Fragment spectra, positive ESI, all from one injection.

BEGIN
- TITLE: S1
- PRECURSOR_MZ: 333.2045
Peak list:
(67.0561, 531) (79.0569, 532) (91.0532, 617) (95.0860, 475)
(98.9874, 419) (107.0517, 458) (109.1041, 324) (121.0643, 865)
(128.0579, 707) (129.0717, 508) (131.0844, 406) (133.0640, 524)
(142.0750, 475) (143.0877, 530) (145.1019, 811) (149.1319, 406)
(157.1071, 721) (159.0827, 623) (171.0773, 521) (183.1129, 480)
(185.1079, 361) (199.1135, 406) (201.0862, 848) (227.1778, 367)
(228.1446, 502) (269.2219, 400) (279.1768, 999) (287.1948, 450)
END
Ion C20H29O4+, likely [M+H]+ of C20H28O4; structure open. Some main peaks are unassigned, so the spectrum may be mixed. Observed at 336 s.

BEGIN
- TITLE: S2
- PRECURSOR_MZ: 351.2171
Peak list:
(69.0715, 164)[C5H9+] (79.0553, 164)[C6H7+] (81.0345, 225)[C5H5O+] (91.0570, 165)
(95.0504, 196)[C6H7O+] (105.0712, 113)[C8H9+] (119.0854, 106)[C9H11+] (121.0640, 135)[C8H9O+]
(128.0627, 137) (129.0698, 139)[C10H9+] (133.0988, 135) (141.0711, 135)[C11H9+]
(143.0882, 140) (145.0634, 108) (151.1115, 671)[C10H15O+] (157.1007, 143)[C12H13+ loss of C8H18O5]
(163.0767, 114)[C10H11O2+ loss of C10H20O3] (171.1174, 101)[C13H15+ loss of C7H16O5] (187.1106, 100) (203.1469, 115)
(227.1095, 97) (228.1407, 163) (269.1953, 179) (287.2007, 110)[C19H27O2+ loss of CH2O2 + H2O]
(297.1837, 167) (315.1947, 223)[C20H27O3+ loss of 2 H2O] (333.2125, 134) (351.2162, 999)[C20H31O5+ precursor]
END
Ion C20H31O5+, likely [M+H]+ of C20H30O5; structure open. Observed at 336 s.

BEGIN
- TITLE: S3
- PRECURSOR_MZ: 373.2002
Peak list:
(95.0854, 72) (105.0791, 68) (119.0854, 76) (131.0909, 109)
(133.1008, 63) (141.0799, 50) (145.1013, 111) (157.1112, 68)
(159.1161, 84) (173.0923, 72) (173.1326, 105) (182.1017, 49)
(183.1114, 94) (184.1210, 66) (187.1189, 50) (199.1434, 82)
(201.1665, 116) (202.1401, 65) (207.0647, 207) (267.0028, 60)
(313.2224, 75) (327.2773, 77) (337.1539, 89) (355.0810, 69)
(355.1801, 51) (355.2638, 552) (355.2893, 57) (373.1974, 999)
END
Best ion formula, uncertain: C20H30NaO5+. This ion alone may not settle the call. Observed at 336 s.

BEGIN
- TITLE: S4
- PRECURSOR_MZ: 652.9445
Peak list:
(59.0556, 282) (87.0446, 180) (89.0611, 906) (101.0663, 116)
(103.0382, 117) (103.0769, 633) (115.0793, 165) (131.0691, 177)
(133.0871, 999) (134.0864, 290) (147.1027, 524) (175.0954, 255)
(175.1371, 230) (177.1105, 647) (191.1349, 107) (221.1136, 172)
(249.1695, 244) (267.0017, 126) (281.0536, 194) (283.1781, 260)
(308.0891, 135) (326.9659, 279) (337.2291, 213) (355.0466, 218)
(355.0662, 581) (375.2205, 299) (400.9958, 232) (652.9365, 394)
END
Low-mass fragments fit 103.0769 C5H11O2+, 103.0382 C4H7O3+, 89.0611 C4H9O2+, 87.0446 C4H7O2+. Observed at 336 s.

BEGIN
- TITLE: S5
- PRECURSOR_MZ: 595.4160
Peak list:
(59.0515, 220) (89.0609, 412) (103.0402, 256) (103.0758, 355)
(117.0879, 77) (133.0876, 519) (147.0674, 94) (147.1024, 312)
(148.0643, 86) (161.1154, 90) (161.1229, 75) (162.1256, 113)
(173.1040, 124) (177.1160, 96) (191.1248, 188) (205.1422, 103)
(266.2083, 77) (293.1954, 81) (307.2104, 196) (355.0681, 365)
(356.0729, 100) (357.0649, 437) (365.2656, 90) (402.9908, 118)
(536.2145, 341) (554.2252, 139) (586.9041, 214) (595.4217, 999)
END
Low-mass fragments fit 89.0609 C4H9O2+. Observed at 337 s.

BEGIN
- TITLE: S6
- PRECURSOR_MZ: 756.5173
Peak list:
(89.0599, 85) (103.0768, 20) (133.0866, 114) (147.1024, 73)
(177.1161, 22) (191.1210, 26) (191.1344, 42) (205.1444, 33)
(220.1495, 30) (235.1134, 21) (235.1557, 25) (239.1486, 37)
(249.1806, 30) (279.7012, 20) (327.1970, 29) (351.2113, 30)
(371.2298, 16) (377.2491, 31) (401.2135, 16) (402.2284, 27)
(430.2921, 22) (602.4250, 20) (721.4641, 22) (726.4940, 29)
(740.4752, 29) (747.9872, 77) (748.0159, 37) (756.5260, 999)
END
Low-mass fragments fit 103.0768 C5H11O2+, 89.0599 C4H9O2+. Observed at 337 s.

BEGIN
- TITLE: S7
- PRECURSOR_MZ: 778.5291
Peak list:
(59.0515, 16) (87.0448, 9)[C4H7O2+] (89.0615, 50)[C4H9O2+] (103.0750, 20)[C5H11O2+]
(131.0707, 11)[C6H11O3+] (133.0859, 97)[C6H13O3+] (145.0829, 8) (147.0997, 27)
(147.1082, 8) (161.1210, 21) (177.1115, 47)[C8H17O4+] (191.1264, 42)
(195.1194, 13)[C15H15+] (221.1279, 16) (235.1459, 27) (249.1783, 26)
(323.1943, 17) (329.2358, 17)[C18H33O5+] (337.2200, 9)[C23H29O2+] (371.2348, 20)
(385.2121, 9) (404.3131, 19) (439.2760, 15) (538.2615, 27)
(748.9954, 19) (761.5077, 26)[C40H73O13+ loss of NH3] (770.0344, 53) (778.5380, 999)[C40H76NO13+ precursor]
END
Best ion formula, uncertain: C40H76NO13+. The call may need more than this one scan. Observed at 337 s.

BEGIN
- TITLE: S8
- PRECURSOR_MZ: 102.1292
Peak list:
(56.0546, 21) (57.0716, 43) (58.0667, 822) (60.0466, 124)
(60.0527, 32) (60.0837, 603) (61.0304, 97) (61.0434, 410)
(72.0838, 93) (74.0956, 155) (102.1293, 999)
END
Precursor loses C3H6 to 60.0837. Low-mass fragments fit 58.0667 C3H8N+. Observed at 338 s.

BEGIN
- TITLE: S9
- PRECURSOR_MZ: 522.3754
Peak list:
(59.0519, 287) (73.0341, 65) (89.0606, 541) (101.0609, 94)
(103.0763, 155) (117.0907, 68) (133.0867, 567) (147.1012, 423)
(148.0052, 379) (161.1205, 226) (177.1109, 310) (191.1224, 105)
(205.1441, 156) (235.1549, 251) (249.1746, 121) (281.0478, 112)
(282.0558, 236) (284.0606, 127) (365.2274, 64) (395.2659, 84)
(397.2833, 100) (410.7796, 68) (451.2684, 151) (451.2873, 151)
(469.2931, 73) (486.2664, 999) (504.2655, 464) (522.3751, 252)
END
Low-mass fragments fit 101.0609 C5H9O2+, 89.0606 C4H9O2+. Observed at 338 s.

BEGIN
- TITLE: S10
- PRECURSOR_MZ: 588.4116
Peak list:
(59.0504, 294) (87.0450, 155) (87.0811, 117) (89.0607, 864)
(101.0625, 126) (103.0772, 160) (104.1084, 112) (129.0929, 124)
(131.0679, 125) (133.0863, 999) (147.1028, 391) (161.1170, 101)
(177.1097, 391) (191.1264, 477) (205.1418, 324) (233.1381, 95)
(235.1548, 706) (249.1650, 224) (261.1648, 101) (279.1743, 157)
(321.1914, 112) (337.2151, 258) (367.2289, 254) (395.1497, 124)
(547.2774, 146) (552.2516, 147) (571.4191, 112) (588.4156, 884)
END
Low-mass fragments fit 129.0929 C7H13O2+, 104.1084 C5H14NO+, 103.0772 C5H11O2+, 89.0607 C4H9O2+, 87.0450 C4H7O2+, 59.0504 C3H7O+. Observed at 339 s.

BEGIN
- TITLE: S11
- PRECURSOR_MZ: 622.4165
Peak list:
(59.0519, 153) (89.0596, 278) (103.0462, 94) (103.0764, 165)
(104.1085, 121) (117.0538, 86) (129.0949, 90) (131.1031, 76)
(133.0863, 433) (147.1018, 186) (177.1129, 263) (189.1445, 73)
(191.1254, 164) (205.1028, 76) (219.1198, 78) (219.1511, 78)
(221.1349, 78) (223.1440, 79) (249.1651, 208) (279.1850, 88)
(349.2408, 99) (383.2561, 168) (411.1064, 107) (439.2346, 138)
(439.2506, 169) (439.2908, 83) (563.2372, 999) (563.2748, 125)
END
Low-mass fragments fit 117.0538 C5H9O3+, 104.1085 C5H14NO+, 89.0596 C4H9O2+. Observed at 340 s.

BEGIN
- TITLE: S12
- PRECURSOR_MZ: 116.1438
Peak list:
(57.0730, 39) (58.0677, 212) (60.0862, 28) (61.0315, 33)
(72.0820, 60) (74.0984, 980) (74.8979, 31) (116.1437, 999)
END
Best ion formula, uncertain: C7H18N+. Some main peaks are unassigned, so the spectrum may be mixed. Observed at 341 s.

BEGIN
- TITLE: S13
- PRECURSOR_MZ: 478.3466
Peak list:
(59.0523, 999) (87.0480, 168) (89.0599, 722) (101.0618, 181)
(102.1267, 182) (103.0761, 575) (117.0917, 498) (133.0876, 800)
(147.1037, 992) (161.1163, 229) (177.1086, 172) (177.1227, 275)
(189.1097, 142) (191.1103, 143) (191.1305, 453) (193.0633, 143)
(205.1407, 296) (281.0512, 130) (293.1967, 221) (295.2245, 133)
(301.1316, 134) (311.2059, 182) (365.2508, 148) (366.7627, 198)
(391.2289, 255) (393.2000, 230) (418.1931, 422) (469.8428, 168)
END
Low-mass fragments fit 89.0599 C4H9O2+. Observed at 342 s.

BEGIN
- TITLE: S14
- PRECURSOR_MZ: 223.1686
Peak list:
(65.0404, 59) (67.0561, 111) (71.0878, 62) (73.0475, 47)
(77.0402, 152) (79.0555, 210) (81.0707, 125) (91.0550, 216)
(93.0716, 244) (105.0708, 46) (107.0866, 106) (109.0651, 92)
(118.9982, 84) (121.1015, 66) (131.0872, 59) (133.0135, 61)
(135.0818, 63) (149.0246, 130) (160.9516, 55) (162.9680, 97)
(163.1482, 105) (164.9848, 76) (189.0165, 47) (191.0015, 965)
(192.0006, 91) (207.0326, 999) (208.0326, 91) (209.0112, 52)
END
Ion C14H23O2+, likely [M+H]+ of C14H22O2; structure open. Some main peaks are unassigned, so the spectrum may be mixed. Observed at 342 s.

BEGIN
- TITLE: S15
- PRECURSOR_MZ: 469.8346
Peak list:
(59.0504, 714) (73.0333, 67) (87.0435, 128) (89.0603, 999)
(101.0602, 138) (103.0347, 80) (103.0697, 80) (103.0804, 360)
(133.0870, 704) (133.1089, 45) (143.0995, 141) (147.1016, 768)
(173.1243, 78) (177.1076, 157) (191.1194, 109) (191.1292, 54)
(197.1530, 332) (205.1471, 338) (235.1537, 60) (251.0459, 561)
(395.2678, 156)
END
Low-mass fragments fit 89.0603 C4H9O2+, 87.0435 C4H7O2+, 59.0504 C3H7O+. Observed at 343 s.

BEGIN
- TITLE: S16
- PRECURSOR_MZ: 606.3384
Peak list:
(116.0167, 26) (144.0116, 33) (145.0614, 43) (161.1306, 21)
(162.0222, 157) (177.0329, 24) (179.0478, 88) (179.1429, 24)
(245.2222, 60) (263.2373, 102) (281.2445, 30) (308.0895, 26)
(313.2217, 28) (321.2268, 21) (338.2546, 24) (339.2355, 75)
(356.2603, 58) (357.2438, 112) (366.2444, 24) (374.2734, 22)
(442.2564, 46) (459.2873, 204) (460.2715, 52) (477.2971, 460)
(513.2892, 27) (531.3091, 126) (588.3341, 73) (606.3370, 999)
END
Precursor loses H2O to 588.3341, C2H5NO2 to 531.3091, C5H7NO3 to 477.2971. Observed at 343 s.

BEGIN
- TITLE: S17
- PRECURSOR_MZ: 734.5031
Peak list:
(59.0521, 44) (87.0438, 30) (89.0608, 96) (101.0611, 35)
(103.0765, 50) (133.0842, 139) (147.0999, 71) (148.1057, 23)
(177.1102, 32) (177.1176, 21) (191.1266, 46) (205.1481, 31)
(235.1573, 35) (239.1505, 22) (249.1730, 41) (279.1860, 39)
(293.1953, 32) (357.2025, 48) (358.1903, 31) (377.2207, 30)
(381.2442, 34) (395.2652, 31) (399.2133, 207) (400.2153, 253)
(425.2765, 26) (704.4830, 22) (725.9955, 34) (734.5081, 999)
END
Low-mass fragments fit 101.0611 C5H9O2+, 89.0608 C4H9O2+, 87.0438 C4H7O2+. Observed at 344 s.

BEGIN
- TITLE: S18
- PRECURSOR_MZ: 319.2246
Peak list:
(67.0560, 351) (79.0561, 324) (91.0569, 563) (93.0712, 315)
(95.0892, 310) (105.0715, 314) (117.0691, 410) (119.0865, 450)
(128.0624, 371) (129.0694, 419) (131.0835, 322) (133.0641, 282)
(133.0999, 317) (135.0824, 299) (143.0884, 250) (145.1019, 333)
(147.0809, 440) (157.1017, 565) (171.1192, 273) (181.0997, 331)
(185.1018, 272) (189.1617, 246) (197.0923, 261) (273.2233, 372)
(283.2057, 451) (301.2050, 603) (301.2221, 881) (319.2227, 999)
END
Precursor loses 2 H2O to 283.2057, CH2O2 to 273.2233. Low-mass fragments fit 157.1017 C12H13+, 119.0865 C9H11+, 105.0715 C8H9+, 93.0712 C7H9+. Observed at 345 s.

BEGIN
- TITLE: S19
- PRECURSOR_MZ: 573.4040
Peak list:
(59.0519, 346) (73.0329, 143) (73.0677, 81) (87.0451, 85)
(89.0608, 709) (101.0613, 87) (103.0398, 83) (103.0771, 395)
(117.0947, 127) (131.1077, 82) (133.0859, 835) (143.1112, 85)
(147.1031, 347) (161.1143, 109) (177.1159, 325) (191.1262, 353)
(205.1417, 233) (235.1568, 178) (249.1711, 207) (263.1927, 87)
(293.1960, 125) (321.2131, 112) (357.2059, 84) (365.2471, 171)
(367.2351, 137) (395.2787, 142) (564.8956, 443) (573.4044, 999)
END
Low-mass fragments fit 103.0771 C5H11O2+, 103.0398 C4H7O3+, 101.0613 C5H9O2+, 89.0608 C4H9O2+, 87.0451 C4H7O2+. Observed at 345 s.

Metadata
Organism or sample type: Homo sapiens
Mass spectrometer: Q-Tof Premier
Study design: Serum metabolomics of human samples analysed by LC-MS on a Q-Tof Premier.
Sample metadata: method: Q-Tof Premier; material: serum
Title: serum metabolomics
